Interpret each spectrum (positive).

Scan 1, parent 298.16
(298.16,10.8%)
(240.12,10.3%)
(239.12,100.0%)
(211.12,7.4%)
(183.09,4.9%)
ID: Tentative composition C17H20N3O2+. (p = 0.60). RT 2.1 min.

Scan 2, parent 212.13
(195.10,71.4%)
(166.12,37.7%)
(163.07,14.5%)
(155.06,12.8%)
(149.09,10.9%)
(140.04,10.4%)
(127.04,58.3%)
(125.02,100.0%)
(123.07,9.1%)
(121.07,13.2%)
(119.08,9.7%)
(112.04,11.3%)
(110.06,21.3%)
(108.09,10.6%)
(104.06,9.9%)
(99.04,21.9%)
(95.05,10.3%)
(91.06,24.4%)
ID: Tentative composition C11H18NO3+. (p = 0.82). RT 2.1 min.

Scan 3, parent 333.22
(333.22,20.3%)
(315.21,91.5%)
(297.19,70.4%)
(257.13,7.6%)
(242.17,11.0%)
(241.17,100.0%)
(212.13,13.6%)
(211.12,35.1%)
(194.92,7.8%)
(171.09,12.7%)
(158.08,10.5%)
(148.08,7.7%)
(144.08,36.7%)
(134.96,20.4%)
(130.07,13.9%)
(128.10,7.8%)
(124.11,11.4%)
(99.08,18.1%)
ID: Tentative composition C19H29N2O3+. (p = 0.60). RT 2.2 min.

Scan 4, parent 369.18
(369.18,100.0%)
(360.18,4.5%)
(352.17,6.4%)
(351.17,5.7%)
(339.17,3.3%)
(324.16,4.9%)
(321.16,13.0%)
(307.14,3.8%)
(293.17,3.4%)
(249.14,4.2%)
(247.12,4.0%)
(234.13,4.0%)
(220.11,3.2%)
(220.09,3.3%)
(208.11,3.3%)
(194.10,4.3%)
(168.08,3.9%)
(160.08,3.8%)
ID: C21H25N2O4+; most likely C21H24N2O4 as [M+H]+. No structure assigned. (p = 0.73). RT 2.4 min.

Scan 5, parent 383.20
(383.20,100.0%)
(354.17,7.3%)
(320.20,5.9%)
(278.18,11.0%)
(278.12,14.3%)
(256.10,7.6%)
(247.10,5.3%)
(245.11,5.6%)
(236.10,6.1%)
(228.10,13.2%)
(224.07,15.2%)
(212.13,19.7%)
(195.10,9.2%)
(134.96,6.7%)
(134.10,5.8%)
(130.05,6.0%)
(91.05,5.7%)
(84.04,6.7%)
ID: C22H27N2O4+; most likely C22H26N2O4 as [M+H]+. No structure assigned. This scan alone may not settle the call. (p = 0.74). RT 2.5 min.

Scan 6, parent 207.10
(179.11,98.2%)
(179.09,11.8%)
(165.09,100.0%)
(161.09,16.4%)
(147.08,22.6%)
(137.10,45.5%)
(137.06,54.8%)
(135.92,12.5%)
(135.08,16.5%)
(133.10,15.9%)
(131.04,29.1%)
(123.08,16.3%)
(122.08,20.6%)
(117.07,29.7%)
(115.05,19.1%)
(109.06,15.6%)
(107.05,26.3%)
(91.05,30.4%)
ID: The ion is C12H15O3+. (p = 1.00). RT 2.6 min.

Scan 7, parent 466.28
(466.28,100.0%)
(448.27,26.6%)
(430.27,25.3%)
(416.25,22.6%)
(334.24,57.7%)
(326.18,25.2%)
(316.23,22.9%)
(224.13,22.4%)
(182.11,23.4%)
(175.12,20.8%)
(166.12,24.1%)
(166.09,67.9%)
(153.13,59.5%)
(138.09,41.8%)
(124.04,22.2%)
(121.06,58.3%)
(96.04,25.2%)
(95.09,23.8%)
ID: Tentative composition C25H40NO7+. (p = 0.58). RT 2.9 min.

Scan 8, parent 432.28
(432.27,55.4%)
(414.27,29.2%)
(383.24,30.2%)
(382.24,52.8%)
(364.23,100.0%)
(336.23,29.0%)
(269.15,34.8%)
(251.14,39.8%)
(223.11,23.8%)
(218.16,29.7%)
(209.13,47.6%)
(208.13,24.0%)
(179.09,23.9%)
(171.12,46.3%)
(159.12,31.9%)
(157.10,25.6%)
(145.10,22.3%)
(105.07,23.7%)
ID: Tentative composition C25H38NO5+. (p = 0.60). RT 2.9 min.

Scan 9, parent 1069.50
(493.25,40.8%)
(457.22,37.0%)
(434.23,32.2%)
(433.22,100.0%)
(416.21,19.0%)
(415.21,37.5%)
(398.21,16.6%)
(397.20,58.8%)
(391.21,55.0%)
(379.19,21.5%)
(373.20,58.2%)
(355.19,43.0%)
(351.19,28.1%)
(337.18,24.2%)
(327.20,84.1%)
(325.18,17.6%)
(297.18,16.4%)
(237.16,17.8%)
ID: Tentatively C=C1CC2C3(C)C(O)CC(=O)C(C)(C)C3C(O)C(OC(C)=O)C2(C)C2C(=O)OC(C)(C(=O)OC)C(=O)C12C or a related isomer (C28H38O10, [2M+H]+). Another ion of the same compound would help confirm this. (p = 0.53). RT 3.3 min.

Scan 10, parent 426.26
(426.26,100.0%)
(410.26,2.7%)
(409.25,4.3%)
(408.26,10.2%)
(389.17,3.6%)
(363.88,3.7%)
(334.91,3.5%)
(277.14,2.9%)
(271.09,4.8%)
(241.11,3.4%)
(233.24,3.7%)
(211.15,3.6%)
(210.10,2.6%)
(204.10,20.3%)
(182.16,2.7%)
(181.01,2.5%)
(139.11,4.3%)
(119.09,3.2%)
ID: Tentative composition C26H36NO4+. RT 3.4 min.

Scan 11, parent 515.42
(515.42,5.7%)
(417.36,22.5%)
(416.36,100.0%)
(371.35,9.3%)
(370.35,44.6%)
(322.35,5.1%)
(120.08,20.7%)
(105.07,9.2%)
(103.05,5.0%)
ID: Tentative composition C32H55N2O3+. (p = 0.69). RT 5.4 min.
Ranked candidates for C32H54N2O3 [M+H]+: CCCCCCCCC=CCCCCCCCCN(C(=O)C(N)C(C)C)C(Cc1ccccc1)C(=O)O (in silico) (0.06); CCCCCCCCC=CCCCCCCCCNC(Cc1ccccc1)C(=O)NC(C(=O)O)C(C)C (in silico) (0.04); other (0.90)

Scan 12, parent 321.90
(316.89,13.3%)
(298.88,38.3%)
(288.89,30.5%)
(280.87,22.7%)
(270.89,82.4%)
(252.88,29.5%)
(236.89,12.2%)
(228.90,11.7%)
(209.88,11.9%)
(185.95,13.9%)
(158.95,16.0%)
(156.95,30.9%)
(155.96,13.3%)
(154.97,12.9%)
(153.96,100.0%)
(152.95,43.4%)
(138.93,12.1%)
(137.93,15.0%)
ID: Reads as inorganic or metal-containing ion. This scan alone may not settle the call. (p = 0.53). RT 5.9 min.

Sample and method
Mass spectrometer: Maxis II HD Bruker q-TOF
Run type: standard
Dataset: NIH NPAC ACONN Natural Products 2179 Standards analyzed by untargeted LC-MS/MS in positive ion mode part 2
